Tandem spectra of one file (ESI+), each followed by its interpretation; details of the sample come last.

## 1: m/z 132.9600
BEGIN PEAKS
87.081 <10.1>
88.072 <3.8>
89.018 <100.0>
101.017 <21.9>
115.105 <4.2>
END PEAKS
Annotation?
Likely inorganic or metal-containing ion. A better scan would help confirm this. (p = 0.78). RT = 19.9 min

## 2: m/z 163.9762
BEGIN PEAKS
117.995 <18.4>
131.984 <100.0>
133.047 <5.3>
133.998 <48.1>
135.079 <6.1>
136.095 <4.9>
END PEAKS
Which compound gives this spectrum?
Reads as nickel adduct ion (NiC7H6O+). A better scan would help confirm this. (p = 0.68). RT = 19.3 min

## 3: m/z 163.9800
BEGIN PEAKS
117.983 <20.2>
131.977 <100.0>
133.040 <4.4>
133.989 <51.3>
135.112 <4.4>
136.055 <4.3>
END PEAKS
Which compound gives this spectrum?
Likely inorganic or metal-containing ion. A better scan would help confirm this. (p = 0.78). RT = 18.3 min

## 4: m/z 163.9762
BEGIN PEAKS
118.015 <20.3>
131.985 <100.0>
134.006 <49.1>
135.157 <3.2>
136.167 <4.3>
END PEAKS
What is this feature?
Likely inorganic or metal-containing ion. A better scan would help confirm this. (p = 0.74). RT = 17.9 min

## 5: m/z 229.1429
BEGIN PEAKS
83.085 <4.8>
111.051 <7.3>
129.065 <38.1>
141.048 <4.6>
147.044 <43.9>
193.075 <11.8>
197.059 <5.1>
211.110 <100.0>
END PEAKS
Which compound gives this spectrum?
Ion formula probably C12H21O4+. A better scan would help confirm this. Much of the strong signal is not assigned to this ion. RT = 19.4 min

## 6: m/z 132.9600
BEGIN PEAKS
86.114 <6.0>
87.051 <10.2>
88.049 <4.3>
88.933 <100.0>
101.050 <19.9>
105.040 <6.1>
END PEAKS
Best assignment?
Likely inorganic or metal-containing ion. (p = 0.80). RT = 19.6 min

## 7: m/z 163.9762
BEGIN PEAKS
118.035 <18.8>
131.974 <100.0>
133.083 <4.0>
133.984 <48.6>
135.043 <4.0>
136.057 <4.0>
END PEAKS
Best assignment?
Likely inorganic or metal-containing ion. A better scan would help confirm this. (p = 0.78). RT = 18.4 min

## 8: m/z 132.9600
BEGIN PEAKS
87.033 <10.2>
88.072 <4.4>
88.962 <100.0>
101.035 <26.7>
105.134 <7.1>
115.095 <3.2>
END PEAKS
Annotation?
Likely inorganic or metal-containing ion. A better scan would help confirm this. (p = 0.78). RT = 18.9 min

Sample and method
Sample origin: Homo sapiens
Mass spectrometer: LTQ Orbitrap Velos (Thermo Scientific)
Preparation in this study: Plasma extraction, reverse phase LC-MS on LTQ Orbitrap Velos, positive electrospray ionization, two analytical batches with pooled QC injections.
Material: maternal plasma
Title: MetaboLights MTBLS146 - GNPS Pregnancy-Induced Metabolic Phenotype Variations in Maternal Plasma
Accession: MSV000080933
